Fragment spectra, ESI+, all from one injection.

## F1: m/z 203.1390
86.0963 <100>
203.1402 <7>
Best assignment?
Likely formula C9H18N2O3 ([M+H]+, ion C9H19N2O3+). Estimated probability 0.77. RT = 2.3 min.
Possible structures for C9H18N2O3 [M+H]+ (probability): Leu-ala, CC(C)CC(N)C(=O)NC(C)C(=O)O (43%); Ala-Leu, CC(C)CC(NC(=O)C(C)N)C(=O)O (4%); none of these (53%)
Annotated peaks: 203.1402 C9H19N2O3+ precursor; 86.0963 C5H12N+ (C4H7NO3 lost)

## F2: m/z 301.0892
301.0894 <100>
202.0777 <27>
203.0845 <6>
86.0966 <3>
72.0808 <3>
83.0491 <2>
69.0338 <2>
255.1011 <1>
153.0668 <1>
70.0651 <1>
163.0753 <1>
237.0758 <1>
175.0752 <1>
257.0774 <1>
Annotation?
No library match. Candidate ion formulas, none certain: C17H17O3S+ (40% of fragment height). Low-mass fragments fit 86.0966 C5H12N+, 83.0491 C5H7O+, 72.0808 C4H10N+, 70.0651 C4H8N+, 69.0338 C4H5O+. RT = 2.3 min

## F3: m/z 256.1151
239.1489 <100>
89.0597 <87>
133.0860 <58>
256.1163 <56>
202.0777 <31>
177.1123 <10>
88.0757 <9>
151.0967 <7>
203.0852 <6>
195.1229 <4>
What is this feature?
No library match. Formula: undetermined. Low-mass fragments fit 151.0967 C6H15O4+, 133.0860 C6H13O3+, 89.0597 C4H9O2+, 88.0757 C4H10NO+. Possible markers: 133.0860 (polyethylene glycol unit), 89.0597 (polyethylene glycol unit). RT = 2.3 min

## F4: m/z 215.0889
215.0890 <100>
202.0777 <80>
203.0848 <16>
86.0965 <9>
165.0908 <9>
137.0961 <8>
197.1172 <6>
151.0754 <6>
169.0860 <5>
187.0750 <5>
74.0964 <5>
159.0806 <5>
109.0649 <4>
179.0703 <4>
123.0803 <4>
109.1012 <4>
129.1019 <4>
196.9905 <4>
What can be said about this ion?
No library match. Formula: undetermined. RT = 2.3 min

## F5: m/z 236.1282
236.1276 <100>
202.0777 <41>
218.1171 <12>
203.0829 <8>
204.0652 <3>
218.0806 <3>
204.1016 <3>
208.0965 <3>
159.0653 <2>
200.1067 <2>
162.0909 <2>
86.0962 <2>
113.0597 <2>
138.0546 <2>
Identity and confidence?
Tentative composition C13H18NO3+. This ion alone may not settle the call. RT = 2.3 min

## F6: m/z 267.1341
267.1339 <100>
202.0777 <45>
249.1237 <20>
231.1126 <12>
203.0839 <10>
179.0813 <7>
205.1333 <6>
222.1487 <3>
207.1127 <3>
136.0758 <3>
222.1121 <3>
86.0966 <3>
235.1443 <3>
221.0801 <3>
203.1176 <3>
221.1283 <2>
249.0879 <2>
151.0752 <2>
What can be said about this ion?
Tentative composition C13H19N2O4+. RT = 2.4 min

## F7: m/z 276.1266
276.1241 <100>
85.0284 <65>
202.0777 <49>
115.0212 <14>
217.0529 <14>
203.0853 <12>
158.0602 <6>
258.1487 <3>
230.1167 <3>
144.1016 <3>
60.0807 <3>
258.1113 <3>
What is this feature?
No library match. Formula: undetermined. Precursor loses C3H9N to 217.0529. Low-mass fragments fit 85.0284 C4H5O2+. Possible markers: 85.0284 (the acylcarnitine marker). RT = 2.4 min

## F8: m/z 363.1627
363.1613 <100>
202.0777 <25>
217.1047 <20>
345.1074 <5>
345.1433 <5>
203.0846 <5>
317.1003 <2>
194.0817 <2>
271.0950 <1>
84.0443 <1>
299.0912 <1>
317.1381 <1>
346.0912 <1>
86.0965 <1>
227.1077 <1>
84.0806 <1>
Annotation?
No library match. Formula: undetermined. Precursor loses C6H10O4 to 217.1047. Low-mass fragments fit 84.0443 C4H6NO+. RT = 2.5 min

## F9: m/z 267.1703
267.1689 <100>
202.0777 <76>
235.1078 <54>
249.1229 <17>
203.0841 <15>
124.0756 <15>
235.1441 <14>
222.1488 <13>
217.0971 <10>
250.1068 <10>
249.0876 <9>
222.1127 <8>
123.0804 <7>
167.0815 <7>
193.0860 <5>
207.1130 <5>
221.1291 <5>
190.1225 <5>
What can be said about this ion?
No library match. Formula: undetermined. Precursor loses CH4O to 235.1441, CH3NO to 222.1488, C2H7N to 222.1127. Low-mass fragments fit 167.0815 C8H11N2O2+, 124.0756 C7H10NO+, 123.0804 C8H11O+. RT = 2.5 min

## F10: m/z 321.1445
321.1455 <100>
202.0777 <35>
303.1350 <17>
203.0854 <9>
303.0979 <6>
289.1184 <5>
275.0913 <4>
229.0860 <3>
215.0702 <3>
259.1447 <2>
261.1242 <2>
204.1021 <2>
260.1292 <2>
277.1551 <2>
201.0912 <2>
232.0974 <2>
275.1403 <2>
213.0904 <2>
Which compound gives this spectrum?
Ion formula C16H21N2O5+; adduct and structure open. This ion alone may not settle the call. RT = 2.5 min

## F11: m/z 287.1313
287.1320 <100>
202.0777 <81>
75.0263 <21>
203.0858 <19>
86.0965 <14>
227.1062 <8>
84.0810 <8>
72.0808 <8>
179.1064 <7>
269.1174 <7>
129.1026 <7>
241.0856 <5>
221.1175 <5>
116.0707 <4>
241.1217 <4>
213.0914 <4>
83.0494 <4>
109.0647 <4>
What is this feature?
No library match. Formula: undetermined. Low-mass fragments fit 129.1026 C6H13N2O+, 116.0707 C5H10NO2+, 86.0965 C5H12N+, 84.0810 C5H10N+, 72.0808 C4H10N+. Possible markers: 86.0965 (leucine or isoleucine immonium). RT = 2.6 min

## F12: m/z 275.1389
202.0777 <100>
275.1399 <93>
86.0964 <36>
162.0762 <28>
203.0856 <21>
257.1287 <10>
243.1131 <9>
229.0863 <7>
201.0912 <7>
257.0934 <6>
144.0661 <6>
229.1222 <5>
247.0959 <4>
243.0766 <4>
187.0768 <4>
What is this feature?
Tentative composition C15H19N2O3+. This ion alone may not settle the call. RT = 2.7 min

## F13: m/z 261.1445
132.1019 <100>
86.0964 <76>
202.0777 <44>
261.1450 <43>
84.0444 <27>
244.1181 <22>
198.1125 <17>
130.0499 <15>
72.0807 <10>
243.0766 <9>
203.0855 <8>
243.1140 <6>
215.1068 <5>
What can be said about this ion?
Tentatively gamma-Glutamylleucine, CC(C)CC(NC(=O)CCC(N)C(=O)O)C(=O)O or a related isomer (C11H20N2O5, [M+H]+). Likely class: Carboxylic acids and derivatives. Estimated probability 0.57. RT = 2.7 min.
Possible structures for C11H20N2O5 [M+H]+ (probability): gamma-Glutamylleucine, CC(C)CC(NC(=O)CCC(N)C(=O)O)C(=O)O (43%); gamma-Glu-Ile, CCC(C)C(NC(=O)CCC(N)C(=O)O)C(=O)O (19%); none of these (38%)
Annotated peaks: 261.1450 C11H21N2O5+ precursor; 244.1181 C11H18NO5+ (NH3 lost); 198.1125 C10H16NO3+ (CH5NO2 lost); 132.1019 C6H14NO2+ (C5H7NO3 lost); 130.0499 C5H8NO3+ (C6H13NO2 lost); 86.0964 C5H12N+ (C6H9NO5 lost); 84.0444 C4H6NO+ (C7H15NO4 lost); 72.0807 C4H10N+ (C7H11NO5 lost)

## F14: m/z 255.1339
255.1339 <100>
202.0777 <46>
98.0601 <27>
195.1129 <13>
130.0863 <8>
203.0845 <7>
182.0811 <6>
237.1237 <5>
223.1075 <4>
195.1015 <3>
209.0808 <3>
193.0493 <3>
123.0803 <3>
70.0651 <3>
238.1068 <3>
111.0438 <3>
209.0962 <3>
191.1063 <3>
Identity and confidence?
Ion formula C12H19N2O4+; adduct and structure open. This scan alone may not settle the call. Estimated probability 0.97. RT = 2.7 min.
Annotated peaks: 255.1339 C12H19N2O4+ precursor; 238.1068 C12H16NO4+ (NH3 lost); 237.1237 C12H17N2O3+ (H2O lost); 223.1075 C11H15N2O3+ (CH4O lost); 209.0808 C11H13O4+ (CH6N2 lost); 195.1129 C10H15N2O2+ (C2H4O2 lost); 195.1015 C11H15O3+ (CH4N2O lost); 182.0811 C9H12NO3+ (C3H7NO lost); 130.0863 C6H12NO2+ (C6H7NO2 lost); 123.0803 C8H11O+ (C4H8N2O3 lost); 111.0438 C6H7O2+ (C6H12N2O2 lost); 98.0601 C5H8NO+ (C7H11NO3 lost); 70.0651 C4H8N+ (C8H11NO4 lost)

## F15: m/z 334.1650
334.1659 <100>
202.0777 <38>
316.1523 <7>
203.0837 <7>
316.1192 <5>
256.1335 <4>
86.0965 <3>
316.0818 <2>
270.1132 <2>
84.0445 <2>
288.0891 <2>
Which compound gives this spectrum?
Tentative composition C18H24NO5+. Estimated probability 0.59. RT = 2.7 min.
Annotated peaks: 334.1659 C18H24NO5+ precursor; 270.1132 C16H16NO3+ (C2H8O2 lost); 256.1335 C16H18NO2+ (C2H6O3 lost); 86.0965 C5H12N+; 84.0445 C4H6NO+

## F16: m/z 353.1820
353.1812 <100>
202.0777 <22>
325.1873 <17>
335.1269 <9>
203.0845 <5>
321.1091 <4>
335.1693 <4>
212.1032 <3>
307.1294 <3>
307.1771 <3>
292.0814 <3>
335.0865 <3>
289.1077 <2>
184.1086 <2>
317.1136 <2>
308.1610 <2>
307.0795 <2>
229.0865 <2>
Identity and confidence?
Tentative composition C16H25N4O5+. RT = 2.8 min

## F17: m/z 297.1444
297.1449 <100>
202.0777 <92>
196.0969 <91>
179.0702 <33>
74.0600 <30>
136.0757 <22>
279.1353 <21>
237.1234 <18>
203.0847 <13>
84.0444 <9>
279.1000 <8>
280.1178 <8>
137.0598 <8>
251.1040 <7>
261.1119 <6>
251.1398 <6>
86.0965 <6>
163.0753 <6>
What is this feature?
Likely formula C14H20N2O5 ([M+H]+, ion C14H21N2O5+). Likely class: Carboxylic acids and derivatives. Estimated probability 0.93. RT = 2.8 min.
Annotated peaks: 297.1449 C14H21N2O5+ precursor; 280.1178 C14H18NO5+ (NH3 lost); 251.1398 C13H19N2O3+ (CH2O2 lost); 237.1234 C12H17N2O3+ (C2H4O2 lost); 196.0969 C10H14NO3+ (C4H7NO2 lost); 179.0702 C10H11O3+ (C4H10N2O2 lost); 163.0753 C10H11O2+ (C4H10N2O3 lost); 137.0598 C8H9O2+ (C6H12N2O3 lost); 136.0757 C8H10NO+ (C6H11NO4 lost); 86.0965 C5H12N+; 84.0444 C4H6NO+; 74.0600 C3H8NO+

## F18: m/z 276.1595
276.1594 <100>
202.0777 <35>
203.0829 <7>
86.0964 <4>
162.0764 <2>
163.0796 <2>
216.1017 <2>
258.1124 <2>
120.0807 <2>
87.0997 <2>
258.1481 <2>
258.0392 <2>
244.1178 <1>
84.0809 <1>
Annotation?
Probably not a sample metabolite as such: calcium adduct ion, CaC10H26N3O3+. Estimated probability 0.57. RT = 2.8 min

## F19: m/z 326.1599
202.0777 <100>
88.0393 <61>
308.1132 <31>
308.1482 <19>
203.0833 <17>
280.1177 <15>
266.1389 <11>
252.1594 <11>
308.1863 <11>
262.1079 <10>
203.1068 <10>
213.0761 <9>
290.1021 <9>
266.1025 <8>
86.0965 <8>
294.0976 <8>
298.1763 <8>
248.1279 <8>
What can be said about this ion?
Tentative composition C16H24NO6+. This spectrum alone may not be enough to confirm it. RT = 2.8 min

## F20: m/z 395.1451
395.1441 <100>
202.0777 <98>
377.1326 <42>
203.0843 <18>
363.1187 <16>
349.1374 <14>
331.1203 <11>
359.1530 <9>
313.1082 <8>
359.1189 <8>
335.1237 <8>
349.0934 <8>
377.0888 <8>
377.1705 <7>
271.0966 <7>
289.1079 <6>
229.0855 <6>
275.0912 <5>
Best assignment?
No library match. Formula: undetermined. Precursor loses CH4O to 363.1187. RT = 2.8 min

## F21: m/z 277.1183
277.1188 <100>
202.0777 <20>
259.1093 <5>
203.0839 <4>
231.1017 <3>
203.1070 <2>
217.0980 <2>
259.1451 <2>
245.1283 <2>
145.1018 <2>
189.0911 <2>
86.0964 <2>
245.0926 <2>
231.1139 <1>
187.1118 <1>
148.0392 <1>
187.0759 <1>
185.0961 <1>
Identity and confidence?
Tentative composition C14H17N2O4+. RT = 2.9 min

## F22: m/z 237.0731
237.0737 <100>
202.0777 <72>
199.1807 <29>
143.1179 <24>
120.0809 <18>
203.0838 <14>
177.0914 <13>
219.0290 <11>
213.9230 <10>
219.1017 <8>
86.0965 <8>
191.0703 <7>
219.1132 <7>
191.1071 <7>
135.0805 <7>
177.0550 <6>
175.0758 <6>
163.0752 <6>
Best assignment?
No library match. Formula: undetermined. Low-mass fragments fit 135.0805 C9H11O+, 86.0965 C5H12N+. RT = 2.9 min

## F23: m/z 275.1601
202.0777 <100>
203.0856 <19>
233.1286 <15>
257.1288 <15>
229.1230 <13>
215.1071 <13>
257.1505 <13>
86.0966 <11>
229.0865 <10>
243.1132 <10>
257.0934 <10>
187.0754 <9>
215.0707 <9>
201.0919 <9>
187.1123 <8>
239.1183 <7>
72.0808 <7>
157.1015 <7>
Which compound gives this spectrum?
Tentative composition C12H23N2O5+. This ion alone may not settle the call. RT = 2.9 min

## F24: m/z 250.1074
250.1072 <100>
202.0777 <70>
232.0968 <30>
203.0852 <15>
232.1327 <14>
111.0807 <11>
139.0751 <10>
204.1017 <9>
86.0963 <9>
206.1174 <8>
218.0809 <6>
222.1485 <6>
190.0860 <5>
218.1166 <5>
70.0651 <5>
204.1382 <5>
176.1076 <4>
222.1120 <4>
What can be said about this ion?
Tentative composition C13H16NO4+. RT = 2.9 min

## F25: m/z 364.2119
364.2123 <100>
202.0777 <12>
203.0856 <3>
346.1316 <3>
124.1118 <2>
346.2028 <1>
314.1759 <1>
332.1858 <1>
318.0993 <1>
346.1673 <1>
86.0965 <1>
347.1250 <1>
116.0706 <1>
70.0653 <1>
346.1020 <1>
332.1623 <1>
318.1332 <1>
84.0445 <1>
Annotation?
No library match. Candidate ion formulas, none certain: C20H30NO5+ (38% of fragment height). Top candidate: [M+H]+ of C20H29NO5. Under C20H30NO5+: assigned ions: 332.1858 C19H26NO4+, 314.1759 C19H24NO3+, 124.1118 C8H14N+, 116.0706 C5H10NO2+, 86.0965 C5H12N+, 84.0445 C4H6NO+, 70.0653 C4H8N+. Precursor loses CH4O to 332.1858. RT = 2.9 min

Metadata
Listed for the study as a whole: Synechococcus, environmental samples
Acquired on: Orbitrap Exploris 480
Method: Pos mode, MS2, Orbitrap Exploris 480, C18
Material: marine DOM extract only
Data set: DOM Interlab Ring Trial LCMS - Lab 26
Repository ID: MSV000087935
